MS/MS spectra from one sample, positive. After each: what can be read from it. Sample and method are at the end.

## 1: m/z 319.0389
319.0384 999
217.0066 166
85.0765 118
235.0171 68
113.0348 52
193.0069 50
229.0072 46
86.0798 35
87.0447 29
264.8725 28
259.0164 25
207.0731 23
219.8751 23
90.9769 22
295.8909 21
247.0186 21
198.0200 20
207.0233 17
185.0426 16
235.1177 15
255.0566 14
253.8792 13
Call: By mass alone: 113.0348 C4H5N2O2+, 87.0447 C4H7O2+, 85.0765 C4H9N2+. Observed at 48 s.

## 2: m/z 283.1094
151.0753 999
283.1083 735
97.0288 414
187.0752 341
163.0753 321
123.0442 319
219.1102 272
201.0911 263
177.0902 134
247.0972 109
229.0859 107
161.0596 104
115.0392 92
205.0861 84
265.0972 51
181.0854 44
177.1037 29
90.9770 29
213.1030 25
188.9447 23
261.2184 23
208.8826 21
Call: C11H20N2NaO3S+; most likely C11H20N2O3S as [M+Na]+. No structure assigned. A better scan would help confirm this. Observed at 138 s.
Peak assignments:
- 97.0288: C5H5O2+
- 115.0392: C5H7O3+
- 123.0442: C7H7O2+
- 151.0753: C9H11O2+
- 163.0753: C10H11O2+
- 177.0902: C11H13O2+
- 181.0854: C10H13O3+
- 201.0911: C8H18NaO2S+ (C3H2N2O lost)
- 219.1102: C10H16N2NaO2+ (CH4OS lost)
- 229.0859: C9H18NaO3S+ (C2H2N2 lost)
- 265.0972: C11H18N2NaO2S+ (H2O lost)
- 283.1083: precursor

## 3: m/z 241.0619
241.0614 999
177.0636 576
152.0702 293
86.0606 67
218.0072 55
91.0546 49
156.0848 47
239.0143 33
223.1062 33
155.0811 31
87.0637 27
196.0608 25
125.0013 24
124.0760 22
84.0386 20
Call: By mass alone: 91.0546 C7H7+, 86.0606 C4H8NO+. Observed at 60 s.

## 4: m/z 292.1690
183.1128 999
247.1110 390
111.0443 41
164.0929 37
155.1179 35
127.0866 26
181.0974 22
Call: Losses from the precursor: C2H7N to 247.1110. Candidate ion formulas, none certain: C12H26N3O3S+, score 0.16. Observed at 88 s.

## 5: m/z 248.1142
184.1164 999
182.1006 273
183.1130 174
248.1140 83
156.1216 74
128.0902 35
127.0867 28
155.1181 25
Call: Candidate ion formulas, none certain: C11H22NOS2+, score 0.12. Observed at 80 s.

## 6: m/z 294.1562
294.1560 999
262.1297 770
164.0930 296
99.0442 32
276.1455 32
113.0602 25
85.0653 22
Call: C13H20N5O3+; most likely C13H19N5O3 as [M+H]+. No structure assigned. Observed at 93 s.
Peak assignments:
- 99.0442: C5H7O2+
- 164.0930: C7H10N5+
- 262.1297: C12H16N5O2+ (CH4O lost)
- 276.1455: C13H18N5O2+ (H2O lost)
- 294.1560: precursor

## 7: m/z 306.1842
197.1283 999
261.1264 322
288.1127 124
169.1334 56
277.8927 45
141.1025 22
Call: Losses from the precursor: C2H7N to 261.1264. Candidate ion formulas, none certain: C13H28N3O3S+, score 0.46. Observed at 148 s.

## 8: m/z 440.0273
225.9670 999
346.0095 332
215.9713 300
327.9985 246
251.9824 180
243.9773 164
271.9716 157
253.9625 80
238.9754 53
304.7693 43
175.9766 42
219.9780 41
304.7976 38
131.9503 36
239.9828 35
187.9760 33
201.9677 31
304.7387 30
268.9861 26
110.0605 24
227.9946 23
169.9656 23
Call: Likely inorganic or metal-containing ion. Observed at 51 s.

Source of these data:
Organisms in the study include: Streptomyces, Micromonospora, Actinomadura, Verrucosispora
Mass spectrometer: Q Exactive
Extract: ethyl acetate
Method: Q Exactive, C18, positive mode
Time: 7 days
Material: bacterial culture crude extract
Strain: PTE-025
Medium: medium A1
Project: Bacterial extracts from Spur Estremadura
